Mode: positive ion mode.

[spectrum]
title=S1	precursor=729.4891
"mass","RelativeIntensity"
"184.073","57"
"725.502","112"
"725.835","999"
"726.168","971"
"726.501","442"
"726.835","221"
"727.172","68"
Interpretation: Ion formula probably C41H71NaO7P+. This ion alone may not settle the call. Some main peaks are unassigned, so the spectrum may be mixed. Retention 9.5 min.

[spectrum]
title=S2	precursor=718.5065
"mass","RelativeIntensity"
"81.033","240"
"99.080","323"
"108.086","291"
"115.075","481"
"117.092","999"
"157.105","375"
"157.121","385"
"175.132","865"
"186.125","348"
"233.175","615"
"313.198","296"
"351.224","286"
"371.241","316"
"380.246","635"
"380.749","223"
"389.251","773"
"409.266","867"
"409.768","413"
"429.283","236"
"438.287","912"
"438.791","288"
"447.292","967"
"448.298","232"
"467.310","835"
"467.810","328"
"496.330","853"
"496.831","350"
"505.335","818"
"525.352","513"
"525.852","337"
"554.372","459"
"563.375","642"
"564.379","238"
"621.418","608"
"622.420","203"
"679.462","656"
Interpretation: Formula candidates: C38H73NO9P+ (score 0.19, explains 92%). Retention 9.5 min.

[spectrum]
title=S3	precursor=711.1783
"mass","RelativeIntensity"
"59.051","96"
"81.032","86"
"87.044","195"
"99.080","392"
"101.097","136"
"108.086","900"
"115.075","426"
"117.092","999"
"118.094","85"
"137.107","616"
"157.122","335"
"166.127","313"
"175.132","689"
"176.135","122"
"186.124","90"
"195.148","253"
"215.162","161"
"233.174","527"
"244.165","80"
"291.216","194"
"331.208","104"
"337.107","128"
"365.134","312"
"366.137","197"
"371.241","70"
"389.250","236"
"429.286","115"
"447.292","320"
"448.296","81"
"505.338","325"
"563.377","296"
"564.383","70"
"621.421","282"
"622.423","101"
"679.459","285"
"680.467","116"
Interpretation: Fragments with one fitting formula: 87.044 C4H7O2+, 59.051 C3H7O+. Retention 9.5 min.

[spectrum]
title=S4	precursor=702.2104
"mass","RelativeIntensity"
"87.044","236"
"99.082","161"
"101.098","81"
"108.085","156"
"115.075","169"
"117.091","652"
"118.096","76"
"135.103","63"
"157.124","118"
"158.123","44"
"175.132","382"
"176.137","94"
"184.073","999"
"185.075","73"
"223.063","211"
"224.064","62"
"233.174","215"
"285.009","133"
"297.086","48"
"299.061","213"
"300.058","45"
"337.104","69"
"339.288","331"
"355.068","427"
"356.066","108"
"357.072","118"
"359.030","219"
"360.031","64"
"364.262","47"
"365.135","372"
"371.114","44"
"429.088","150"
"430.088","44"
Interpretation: Reads as siloxane background ion. A better scan would help confirm this. Confidence 0.92. Retention 9.6 min.

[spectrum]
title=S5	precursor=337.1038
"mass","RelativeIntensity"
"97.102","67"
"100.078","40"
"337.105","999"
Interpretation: Ion formula probably C18H18NaO5+. A better scan would help confirm this. Confidence 0.70. Retention 9.6 min.

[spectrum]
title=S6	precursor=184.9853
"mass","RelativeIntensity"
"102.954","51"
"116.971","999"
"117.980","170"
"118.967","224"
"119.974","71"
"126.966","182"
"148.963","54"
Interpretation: Reads as inorganic or metal-containing ion. Confidence 0.80. Retention 9.8 min.

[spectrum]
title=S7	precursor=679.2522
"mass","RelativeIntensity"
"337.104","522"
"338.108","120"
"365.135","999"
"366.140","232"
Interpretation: Formula candidates: C40H39O10+ (score 0.17, explains 96%). Retention 9.9 min.

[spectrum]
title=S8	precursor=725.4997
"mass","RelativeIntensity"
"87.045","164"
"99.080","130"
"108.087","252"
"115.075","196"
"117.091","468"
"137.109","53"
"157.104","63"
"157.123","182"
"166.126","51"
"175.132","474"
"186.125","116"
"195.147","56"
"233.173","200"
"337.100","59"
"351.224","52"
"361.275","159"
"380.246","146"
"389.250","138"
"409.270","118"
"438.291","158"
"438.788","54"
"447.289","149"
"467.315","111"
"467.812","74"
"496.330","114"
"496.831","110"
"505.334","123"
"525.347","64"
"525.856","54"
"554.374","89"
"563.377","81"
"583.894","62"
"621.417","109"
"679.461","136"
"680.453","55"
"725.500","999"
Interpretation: Precursor loses C2H6O to 679.461. Fragments with one fitting formula: 137.109 C8H13N2+, 87.045 C4H7O2+. Retention 10.1 min.

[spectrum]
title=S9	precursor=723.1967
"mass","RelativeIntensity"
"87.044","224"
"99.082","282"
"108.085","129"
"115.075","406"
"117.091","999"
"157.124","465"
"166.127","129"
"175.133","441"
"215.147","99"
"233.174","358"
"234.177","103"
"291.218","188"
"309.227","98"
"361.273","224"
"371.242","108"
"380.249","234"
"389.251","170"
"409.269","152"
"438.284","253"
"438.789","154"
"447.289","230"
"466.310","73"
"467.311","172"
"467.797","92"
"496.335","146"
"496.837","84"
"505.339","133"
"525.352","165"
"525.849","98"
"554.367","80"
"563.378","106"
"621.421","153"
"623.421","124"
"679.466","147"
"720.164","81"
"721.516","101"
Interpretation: Fragments with one fitting formula: 99.082 C6H11O+, 87.044 C4H7O2+. Retention 10.1 min.

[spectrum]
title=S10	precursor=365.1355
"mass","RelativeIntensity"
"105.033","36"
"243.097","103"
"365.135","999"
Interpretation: Ion formula probably C20H22NaO5+. Confidence 0.63. Retention 10.2 min.
Chance of each structure for C20H22O5 [M+Na]+: 0.29 Di(propylene glycol) dibenzoate, CC(COCC(C)OC(=O)c1ccccc1)OC(=O)c1ccccc1; 0.09 2-(2-benzoyloxypropoxy)propyl benzoate, CC(COC(=O)c1ccccc1)OCC(C)OC(=O)c1ccccc1; 0.06 3-(3-benzoyloxypropoxy)propyl benzoate, O=C(OCCCOCCCOC(=O)c1ccccc1)c1ccccc1; 0.05 [2-(benzoyloxymethyl)-2-(hydroxymethyl)butyl] benzoate, CCC(CO)(COC(=O)c1ccccc1)COC(=O)c1ccccc1; 0.51 not listed

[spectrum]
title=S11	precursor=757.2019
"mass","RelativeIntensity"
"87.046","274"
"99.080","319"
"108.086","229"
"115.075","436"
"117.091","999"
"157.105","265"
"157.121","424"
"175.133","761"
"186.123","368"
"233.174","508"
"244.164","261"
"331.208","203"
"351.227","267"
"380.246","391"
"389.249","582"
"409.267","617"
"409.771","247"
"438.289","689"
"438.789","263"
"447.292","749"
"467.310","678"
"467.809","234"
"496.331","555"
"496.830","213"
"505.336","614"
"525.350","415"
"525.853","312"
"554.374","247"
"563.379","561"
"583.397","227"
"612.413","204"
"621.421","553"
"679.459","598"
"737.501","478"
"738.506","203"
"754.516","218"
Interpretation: Fragments with one fitting formula: 87.046 C4H7O2+. Retention 10.8 min.

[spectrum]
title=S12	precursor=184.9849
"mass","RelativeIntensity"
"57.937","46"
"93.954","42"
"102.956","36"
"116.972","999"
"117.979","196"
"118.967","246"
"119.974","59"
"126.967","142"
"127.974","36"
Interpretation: Reads as inorganic or metal-containing ion. Confidence 0.80. Retention 10.8 min.

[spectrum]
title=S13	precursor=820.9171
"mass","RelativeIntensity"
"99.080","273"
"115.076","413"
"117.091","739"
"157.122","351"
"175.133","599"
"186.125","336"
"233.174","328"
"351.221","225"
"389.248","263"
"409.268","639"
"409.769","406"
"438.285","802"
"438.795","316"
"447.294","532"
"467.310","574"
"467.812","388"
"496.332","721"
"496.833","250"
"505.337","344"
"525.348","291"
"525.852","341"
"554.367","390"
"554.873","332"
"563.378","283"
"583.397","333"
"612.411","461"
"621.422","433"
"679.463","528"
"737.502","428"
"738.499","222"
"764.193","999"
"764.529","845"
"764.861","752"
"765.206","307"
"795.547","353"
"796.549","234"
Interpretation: Precursor loses C4H8 to 764.861. Retention 11.0 min.

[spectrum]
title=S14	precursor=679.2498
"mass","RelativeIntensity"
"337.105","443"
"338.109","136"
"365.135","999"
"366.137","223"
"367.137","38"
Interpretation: Formula candidates: C29H43O18+ (score 0.13, explains 96%). Retention 11.0 min.

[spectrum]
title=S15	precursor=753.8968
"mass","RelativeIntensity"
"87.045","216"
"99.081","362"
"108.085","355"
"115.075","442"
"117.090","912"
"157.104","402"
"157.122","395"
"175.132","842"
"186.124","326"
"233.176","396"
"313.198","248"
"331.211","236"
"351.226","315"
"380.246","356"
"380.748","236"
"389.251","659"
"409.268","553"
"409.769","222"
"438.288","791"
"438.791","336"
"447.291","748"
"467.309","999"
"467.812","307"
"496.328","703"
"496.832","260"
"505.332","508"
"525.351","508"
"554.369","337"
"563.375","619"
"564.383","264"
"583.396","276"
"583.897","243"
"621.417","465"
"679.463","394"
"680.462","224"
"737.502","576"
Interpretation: Fragments with one fitting formula: 87.045 C4H7O2+. Retention 11.1 min.

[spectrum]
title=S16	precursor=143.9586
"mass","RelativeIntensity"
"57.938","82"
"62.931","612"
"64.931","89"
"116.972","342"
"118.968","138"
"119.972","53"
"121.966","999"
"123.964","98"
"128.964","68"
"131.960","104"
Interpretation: Reads as inorganic or metal-containing ion. Confidence 0.80. Retention 11.1 min.

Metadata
Instrument: maXis
Method: C18 RP-UPLC maXis Impact positive mode
Run type: blank
